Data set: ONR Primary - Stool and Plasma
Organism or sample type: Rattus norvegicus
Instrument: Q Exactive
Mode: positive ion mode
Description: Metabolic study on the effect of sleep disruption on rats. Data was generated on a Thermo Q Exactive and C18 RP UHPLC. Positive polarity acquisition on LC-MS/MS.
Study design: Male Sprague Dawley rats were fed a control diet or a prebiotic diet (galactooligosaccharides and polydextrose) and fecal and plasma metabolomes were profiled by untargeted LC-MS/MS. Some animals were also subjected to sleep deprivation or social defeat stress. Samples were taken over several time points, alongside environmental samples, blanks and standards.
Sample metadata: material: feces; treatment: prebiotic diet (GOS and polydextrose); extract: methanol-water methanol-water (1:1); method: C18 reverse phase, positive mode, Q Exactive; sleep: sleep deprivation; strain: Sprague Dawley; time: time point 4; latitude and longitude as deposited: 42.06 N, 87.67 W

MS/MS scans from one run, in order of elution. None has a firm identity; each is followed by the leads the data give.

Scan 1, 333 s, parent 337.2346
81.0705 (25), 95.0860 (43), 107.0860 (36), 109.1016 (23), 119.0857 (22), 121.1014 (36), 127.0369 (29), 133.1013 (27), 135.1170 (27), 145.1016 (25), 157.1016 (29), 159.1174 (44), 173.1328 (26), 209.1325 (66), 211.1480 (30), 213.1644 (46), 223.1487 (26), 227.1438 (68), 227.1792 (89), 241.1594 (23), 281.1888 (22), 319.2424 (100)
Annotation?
Low-mass fragments fit 135.1170 C10H15+, 133.1013 C10H13+, 121.1014 C9H13+, 119.0857 C9H11+, 109.1016 C8H13+, 107.0860 C8H11+, 95.0860 C7H11+, 81.0705 C6H9+.

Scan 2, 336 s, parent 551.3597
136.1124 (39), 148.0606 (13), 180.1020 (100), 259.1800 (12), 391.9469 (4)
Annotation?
Low-mass fragments fit 148.0606 C5H10NO4+, 136.1124 C9H14N+.

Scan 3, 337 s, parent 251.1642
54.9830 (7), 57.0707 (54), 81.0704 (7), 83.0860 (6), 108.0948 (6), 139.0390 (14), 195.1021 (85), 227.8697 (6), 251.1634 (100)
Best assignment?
[M+H]+ of C15H22O3; best candidate, uncertain: 3,5-Di-Tert-Butyl-4-Hydroxybenzoic Acid, CC(C)(C)c1cc(C(=O)O)cc(C(C)(C)C)c1O.
Ranked candidates for C15H22O3 [M+H]+: 3,5-Di-Tert-Butyl-4-Hydroxybenzoic Acid, CC(C)(C)c1cc(C(=O)O)cc(C(C)(C)C)c1O 0.70; other 0.30
Peak assignments: 57.0707 = C4H9+; 81.0704 = C6H9+; 83.0860 = C6H11+; 139.0390 = C7H7O3+; 195.1021 = C11H15O3+; 251.1634 = C15H23O3+ (precursor)

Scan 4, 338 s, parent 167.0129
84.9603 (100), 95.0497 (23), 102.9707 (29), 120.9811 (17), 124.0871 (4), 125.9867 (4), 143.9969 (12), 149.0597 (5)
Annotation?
Likely inorganic or metal-containing ion.

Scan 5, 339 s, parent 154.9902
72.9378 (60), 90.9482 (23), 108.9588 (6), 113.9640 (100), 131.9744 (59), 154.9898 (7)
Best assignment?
Likely inorganic or metal-containing ion.

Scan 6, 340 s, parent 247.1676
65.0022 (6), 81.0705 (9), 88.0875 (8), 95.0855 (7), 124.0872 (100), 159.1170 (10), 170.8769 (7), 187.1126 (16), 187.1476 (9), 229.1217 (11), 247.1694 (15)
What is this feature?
Ion formula C12H19N6+; adduct and structure open. A better scan would help confirm this.
Peak assignments: 81.0705 = C6H9+; 88.0875 = C3H10N3+; 95.0855 = C7H11+; 124.0872 = C6H10N3+; 247.1694 = C12H19N6+ (precursor)

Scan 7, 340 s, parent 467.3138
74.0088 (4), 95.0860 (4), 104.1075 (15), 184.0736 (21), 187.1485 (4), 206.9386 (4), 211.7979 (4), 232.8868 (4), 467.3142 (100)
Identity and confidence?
Low-mass fragments fit 104.1075 C5H14NO+, 95.0860 C7H11+.

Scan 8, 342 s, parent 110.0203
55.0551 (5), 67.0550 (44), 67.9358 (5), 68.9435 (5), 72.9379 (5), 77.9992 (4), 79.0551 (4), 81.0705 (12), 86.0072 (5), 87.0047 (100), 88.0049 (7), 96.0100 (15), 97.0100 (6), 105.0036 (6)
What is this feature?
Probably not a sample metabolite as such: magnesium adduct ion, MgC2H4N3O+. A better scan would help confirm this.

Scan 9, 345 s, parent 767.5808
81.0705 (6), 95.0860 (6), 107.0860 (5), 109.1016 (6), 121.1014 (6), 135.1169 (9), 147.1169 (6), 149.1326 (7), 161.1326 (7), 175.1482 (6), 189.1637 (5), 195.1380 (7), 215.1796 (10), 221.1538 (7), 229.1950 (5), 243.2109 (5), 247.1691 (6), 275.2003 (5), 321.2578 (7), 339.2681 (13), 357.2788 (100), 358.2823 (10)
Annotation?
Tentatively CC(CCC(=O)OC1CCC2(C)C(CCC3C2CC(O)C2(C)C(C(C)CCC(=O)O)CCC32)C1)C1CCC2C3CCC4CC(O)CCC4(C)C3CC(O)C12C or a related isomer (C48H78O7, [M+H]+). Likely class: Steroids and steroid derivatives.
Peak assignments: 81.0705 = C6H9+; 95.0860 = C7H11+; 107.0860 = C8H11+; 109.1016 = C8H13+; 121.1014 = C9H13+; 135.1169 = C10H15+; 147.1169 = C11H15+; 149.1326 = C11H17+; 161.1326 = C12H17+; 175.1482 = C13H19+; 189.1637 = C14H21+; 195.1380 = C12H19O2+; 215.1796 = C16H23+; 221.1538 = C14H21O2+; 229.1950 = C17H25+; 243.2109 = C18H27+; 247.1691 = C16H23O2+; 275.2003 = C18H27O2+; 321.2578 = C24H33+; 339.2681 = C24H35O+; 357.2788 = C24H37O2+

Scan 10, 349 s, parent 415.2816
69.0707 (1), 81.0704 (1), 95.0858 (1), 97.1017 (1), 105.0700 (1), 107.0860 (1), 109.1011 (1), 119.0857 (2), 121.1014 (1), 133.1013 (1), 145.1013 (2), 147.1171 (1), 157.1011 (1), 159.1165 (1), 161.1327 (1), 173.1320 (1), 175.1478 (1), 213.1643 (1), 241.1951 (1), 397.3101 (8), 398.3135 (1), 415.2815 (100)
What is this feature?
Ion formula C24H40NaO4+; adduct and structure open. Likely class: Steroids and steroid derivatives.
Peak assignments: 69.0707 = C5H9+; 81.0704 = C6H9+; 95.0858 = C7H11+; 97.1017 = C7H13+; 105.0700 = C8H9+; 107.0860 = C8H11+; 109.1011 = C8H13+; 119.0857 = C9H11+; 121.1014 = C9H13+; 133.1013 = C10H13+; 145.1013 = C11H13+; 147.1171 = C11H15+; 157.1011 = C12H13+; 159.1165 = C12H15+; 161.1327 = C12H17+; 173.1320 = C13H17+; 175.1478 = C13H19+; 213.1643 = C16H21+; 241.1951 = C18H25+; 415.2815 = C24H40NaO4+ (precursor)

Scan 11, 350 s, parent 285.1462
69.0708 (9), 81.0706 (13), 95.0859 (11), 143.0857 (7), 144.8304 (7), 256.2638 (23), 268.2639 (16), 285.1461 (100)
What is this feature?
Ion formula probably C16H22NaO3+. A better scan would help confirm this.

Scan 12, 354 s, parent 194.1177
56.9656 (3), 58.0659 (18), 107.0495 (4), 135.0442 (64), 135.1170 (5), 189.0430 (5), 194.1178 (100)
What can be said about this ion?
[M]+ of C11H16NO2; best candidate, uncertain: (4-carboxyphenyl)methyl-trimethylazanium, C[N+](C)(C)Cc1ccc(C(=O)O)cc1.
Ranked candidates for C11H16NO2 [M]+: (4-carboxyphenyl)methyl-trimethylazanium, C[N+](C)(C)Cc1ccc(C(=O)O)cc1 0.57; (3-carboxyphenyl)methyl-trimethylazanium, C[N+](C)(C)Cc1cccc(C(=O)O)c1 0.06; other 0.37
Peak assignments: 58.0659 = C3H8N+; 107.0495 = C7H7O+; 135.0442 = C8H7O2+; 135.1170 = C10H15+; 194.1178 = C11H16NO2+ (precursor)

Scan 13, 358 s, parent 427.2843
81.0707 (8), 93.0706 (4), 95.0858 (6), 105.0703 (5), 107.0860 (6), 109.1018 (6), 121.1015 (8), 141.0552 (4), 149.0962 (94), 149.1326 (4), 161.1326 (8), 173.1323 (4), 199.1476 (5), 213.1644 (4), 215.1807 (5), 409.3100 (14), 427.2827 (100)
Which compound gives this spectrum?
Tentative formulas, best first: C27H39O4+, score 0.79. Under C27H39O4+: assigned ions: 215.1807 C16H23+, 213.1644 C16H21+, 173.1323 C13H17+, 161.1326 C12H17+, 149.1326 C11H17+, 149.0962 C10H13O+, 141.0552 C7H9O3+, 121.1015 C9H13+, 109.1018 C8H13+, 107.0860 C8H11+, 105.0703 C8H9+, 95.0858 C7H11+, 93.0706 C7H9+, 81.0707 C6H9+.

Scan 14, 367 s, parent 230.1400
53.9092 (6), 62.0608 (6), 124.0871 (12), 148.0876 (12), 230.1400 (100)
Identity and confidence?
Ion formula probably C12H16N5+.
Peak assignments: 124.0871 = C6H10N3+; 148.0876 = C8H10N3+; 230.1400 = C12H16N5+ (precursor)

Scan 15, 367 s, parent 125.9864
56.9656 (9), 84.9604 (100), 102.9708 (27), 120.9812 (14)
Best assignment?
Probably not a sample metabolite as such: calcium adduct ion, CaC3H4NO2+.
